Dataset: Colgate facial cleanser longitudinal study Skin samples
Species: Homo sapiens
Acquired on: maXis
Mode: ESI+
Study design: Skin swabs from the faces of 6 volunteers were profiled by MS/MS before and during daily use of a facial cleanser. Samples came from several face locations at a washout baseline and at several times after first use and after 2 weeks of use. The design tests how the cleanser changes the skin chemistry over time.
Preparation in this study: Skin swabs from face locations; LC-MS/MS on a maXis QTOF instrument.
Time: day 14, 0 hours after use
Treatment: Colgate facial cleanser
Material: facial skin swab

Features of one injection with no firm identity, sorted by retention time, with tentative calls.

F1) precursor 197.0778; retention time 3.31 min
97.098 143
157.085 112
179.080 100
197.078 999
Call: Ion formula probably C8H14NaO4+. A better scan would help confirm this.

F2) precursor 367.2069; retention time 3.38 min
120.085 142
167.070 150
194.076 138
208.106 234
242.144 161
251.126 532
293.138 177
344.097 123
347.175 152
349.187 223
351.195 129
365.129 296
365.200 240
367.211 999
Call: Ion formula probably C18H32NaO6+. A better scan would help confirm this.

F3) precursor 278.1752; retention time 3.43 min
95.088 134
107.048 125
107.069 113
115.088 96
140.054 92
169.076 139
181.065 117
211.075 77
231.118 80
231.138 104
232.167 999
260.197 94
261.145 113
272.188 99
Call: C16H24NO3+; most likely C16H23NO3 as [M+H]+. No structure assigned.
Peak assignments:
  232.167 C15H22NO+ (loss of CH2O2)
  231.138 C15H19O2+ (loss of CH5NO)
  107.069 C4H11O3+ (loss of C12H13N)

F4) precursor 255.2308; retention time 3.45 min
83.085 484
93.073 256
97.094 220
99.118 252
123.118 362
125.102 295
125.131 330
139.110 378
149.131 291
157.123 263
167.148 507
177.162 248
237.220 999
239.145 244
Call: C16H31O2+; most likely C16H30O2 as [M+H]+. No structure assigned.

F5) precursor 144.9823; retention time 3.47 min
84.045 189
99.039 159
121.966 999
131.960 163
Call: Ion formula probably C5H2N2NaS+. A better scan would help confirm this. Much of the strong signal is not assigned to this ion.

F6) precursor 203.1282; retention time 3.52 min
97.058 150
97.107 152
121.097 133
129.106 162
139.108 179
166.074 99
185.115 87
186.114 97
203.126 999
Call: The ion is C10H19O4+. A better scan would help confirm this.

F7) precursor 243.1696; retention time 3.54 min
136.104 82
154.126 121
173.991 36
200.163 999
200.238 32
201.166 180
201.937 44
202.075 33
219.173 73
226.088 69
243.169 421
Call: Ion formula probably C12H23N2O3+. A better scan would help confirm this.
Peak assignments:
  243.169 C12H23N2O3+ (precursor)
  200.163 C11H22NO2+ (loss of HNCO)

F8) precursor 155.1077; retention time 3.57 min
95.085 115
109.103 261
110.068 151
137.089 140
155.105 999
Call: The ion is C9H15O2+. A better scan would help confirm this.

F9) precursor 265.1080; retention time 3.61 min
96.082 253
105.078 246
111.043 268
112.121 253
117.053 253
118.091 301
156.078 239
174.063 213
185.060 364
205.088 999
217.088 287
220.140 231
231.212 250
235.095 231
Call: The ion is C14H17O5+. A better scan would help confirm this. Much of the strong signal is not assigned to this ion.

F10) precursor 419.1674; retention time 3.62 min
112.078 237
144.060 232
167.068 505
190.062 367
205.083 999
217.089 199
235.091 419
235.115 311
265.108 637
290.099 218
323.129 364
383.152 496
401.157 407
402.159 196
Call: Ion formula probably C22H27O8+. Much of the strong signal is not assigned to this ion.

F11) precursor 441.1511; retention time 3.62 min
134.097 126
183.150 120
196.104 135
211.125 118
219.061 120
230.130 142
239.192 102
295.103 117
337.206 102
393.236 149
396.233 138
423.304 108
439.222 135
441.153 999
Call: Ion formula probably C22H26NaO8+. A better scan would help confirm this.

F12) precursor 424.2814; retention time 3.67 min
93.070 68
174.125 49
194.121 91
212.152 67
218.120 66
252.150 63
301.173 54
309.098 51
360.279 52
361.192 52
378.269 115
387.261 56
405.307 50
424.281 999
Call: Low-mass fragments fit 93.070 C7H9+.

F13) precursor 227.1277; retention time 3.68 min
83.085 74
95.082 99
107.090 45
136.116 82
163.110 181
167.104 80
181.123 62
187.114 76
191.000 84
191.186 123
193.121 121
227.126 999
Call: The ion is C12H19O4+. A better scan would help confirm this.

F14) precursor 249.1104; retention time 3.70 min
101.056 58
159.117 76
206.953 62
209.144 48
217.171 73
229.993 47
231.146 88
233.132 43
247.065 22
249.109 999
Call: Ion formula probably C12H18NaO4+. A better scan would help confirm this.

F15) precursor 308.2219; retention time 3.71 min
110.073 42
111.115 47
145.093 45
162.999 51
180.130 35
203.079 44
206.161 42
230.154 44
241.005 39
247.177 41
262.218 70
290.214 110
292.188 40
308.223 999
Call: The ion is C18H30NO3+.
